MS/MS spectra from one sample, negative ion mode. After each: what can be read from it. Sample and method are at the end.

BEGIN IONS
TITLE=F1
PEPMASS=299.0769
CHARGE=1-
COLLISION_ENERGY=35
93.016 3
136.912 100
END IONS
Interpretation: Ion formula C13H15O8-; adduct and structure open. A better scan would help confirm this. Much of the strong signal is not assigned to this ion. Eluted at 35.0 min.

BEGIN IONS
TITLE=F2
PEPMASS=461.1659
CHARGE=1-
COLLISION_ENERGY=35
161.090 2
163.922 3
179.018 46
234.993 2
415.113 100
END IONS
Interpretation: Ion formula probably C20H29O12-. A better scan would help confirm this. Much of the strong signal is not assigned to this ion. Eluted at 35.4 min.

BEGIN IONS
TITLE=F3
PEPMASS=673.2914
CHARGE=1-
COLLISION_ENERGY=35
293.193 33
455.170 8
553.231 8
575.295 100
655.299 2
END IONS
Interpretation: Formula candidates: C33H45N4O9S- 0.09. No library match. Eluted at 35.5 min.

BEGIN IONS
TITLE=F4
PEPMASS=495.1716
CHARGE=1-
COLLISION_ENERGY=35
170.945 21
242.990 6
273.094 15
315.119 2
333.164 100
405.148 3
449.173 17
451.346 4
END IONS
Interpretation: Formula candidates: C23H32N2O6PS- 0.48. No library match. Eluted at 35.3 min.

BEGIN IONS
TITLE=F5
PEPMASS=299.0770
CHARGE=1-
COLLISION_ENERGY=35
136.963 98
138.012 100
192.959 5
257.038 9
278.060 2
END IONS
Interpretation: Ion formula C13H15O8-; adduct and structure open. A better scan would help confirm this. Eluted at 35.0 min.

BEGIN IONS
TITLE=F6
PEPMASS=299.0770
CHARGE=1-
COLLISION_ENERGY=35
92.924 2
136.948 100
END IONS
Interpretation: Ion formula C13H15O8-; adduct and structure open. A better scan would help confirm this. Much of the strong signal is not assigned to this ion. Eluted at 35.0 min.

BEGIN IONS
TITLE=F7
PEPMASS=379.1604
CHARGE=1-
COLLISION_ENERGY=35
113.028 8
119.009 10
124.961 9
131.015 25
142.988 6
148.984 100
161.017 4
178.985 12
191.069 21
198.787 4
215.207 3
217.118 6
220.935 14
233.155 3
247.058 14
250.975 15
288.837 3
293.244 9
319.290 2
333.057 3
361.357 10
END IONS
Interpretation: Ion formula probably C16H27O10-. This ion alone may not settle the call. Much of the strong signal is not assigned to this ion. Eluted at 35.5 min.

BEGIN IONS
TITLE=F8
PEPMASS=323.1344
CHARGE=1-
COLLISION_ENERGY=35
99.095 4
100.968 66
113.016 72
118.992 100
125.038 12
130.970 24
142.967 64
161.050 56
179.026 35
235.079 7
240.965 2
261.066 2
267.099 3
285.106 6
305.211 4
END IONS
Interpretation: Ion formula C13H23O9-; adduct and structure open. A better scan would help confirm this. Much of the strong signal is not assigned to this ion. Eluted at 34.7 min.

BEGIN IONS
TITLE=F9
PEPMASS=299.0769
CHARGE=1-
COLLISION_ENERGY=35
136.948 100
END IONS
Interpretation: Ion formula C13H15O8-; adduct and structure open. A better scan would help confirm this. Much of the strong signal is not assigned to this ion. Eluted at 34.9 min.

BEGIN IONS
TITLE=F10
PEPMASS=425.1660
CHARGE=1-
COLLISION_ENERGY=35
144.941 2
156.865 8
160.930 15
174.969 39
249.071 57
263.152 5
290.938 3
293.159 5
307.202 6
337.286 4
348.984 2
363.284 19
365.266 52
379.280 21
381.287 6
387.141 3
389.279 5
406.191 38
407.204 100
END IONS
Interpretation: Ion formula C17H29O12-; adduct and structure open. A better scan would help confirm this. Much of the strong signal is not assigned to this ion. Eluted at 35.2 min.

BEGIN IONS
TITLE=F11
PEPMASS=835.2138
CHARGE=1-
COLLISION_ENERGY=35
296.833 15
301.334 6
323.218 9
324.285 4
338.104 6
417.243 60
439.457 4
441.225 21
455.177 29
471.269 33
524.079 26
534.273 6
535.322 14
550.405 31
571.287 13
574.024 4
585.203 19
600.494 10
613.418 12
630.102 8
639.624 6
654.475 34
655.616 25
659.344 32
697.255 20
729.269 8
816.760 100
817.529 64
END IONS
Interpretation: Ion formula probably C34H43O24-. This ion alone may not settle the call. Much of the strong signal is not assigned to this ion. Eluted at 34.9 min.

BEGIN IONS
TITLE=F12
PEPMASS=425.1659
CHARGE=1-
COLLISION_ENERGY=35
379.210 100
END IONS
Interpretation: Ion formula C17H29O12-; adduct and structure open. This ion alone may not settle the call. Much of the strong signal is not assigned to this ion. Eluted at 35.5 min.

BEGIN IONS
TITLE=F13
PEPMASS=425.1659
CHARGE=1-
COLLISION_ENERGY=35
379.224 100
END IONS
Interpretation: Ion formula C17H29O12-; adduct and structure open. This ion alone may not settle the call. Much of the strong signal is not assigned to this ion. Eluted at 35.5 min.

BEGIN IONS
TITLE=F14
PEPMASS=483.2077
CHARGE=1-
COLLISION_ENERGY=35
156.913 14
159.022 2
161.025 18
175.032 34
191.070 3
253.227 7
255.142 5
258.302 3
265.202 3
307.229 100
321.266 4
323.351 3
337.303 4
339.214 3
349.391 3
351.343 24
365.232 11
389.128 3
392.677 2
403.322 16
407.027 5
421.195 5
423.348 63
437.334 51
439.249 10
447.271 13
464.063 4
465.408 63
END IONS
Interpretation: Ion formula C20H35O13-; adduct and structure open. A better scan would help confirm this. Much of the strong signal is not assigned to this ion. Eluted at 35.3 min.

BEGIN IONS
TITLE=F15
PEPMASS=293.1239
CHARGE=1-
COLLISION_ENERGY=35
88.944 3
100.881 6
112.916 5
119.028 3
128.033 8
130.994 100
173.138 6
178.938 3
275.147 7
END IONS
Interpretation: Ion formula C12H21O8-; adduct and structure open. A better scan would help confirm this. Much of the strong signal is not assigned to this ion. Eluted at 35.4 min.

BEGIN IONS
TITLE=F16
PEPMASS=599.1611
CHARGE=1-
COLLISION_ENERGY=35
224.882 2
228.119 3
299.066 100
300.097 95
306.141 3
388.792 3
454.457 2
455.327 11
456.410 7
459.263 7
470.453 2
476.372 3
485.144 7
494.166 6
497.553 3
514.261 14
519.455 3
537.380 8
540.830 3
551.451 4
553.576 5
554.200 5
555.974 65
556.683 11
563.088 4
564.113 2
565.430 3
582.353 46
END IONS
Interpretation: Ion formula probably C26H31O16-. A better scan would help confirm this. Much of the strong signal is not assigned to this ion. Eluted at 34.7 min.

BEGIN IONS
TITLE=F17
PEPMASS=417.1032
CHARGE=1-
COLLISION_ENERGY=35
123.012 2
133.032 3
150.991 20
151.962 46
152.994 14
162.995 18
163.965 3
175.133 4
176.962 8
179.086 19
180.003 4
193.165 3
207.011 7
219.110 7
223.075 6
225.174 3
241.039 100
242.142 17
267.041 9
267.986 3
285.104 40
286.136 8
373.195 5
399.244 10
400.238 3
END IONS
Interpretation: Ion formula C17H21O12-; adduct and structure open. A better scan would help confirm this. Much of the strong signal is not assigned to this ion. Eluted at 34.9 min.

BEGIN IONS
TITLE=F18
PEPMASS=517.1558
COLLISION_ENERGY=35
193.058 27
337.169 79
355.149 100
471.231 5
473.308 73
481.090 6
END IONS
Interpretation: Ion formula probably C22H29O14-. A better scan would help confirm this. Much of the strong signal is not assigned to this ion. The spectrum may be mixed. Eluted at 34.9 min.

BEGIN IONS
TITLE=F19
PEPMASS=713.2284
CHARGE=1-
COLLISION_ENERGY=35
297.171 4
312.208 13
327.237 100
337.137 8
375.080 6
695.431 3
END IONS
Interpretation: Ion formula C32H41O18-; adduct and structure open. A better scan would help confirm this. Much of the strong signal is not assigned to this ion. Eluted at 35.2 min.

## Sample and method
Listed for the study as a whole: Petroselinum crispum, blank sample
MS platform: LTQ-FT (Thermo Fisher Scientific)
Sample metadata: treatment: cultivation shelf grown; tissue: root; organism: Petroselinum crispum; cultivar: Paramount
Title: LC-MS analysis of parsley
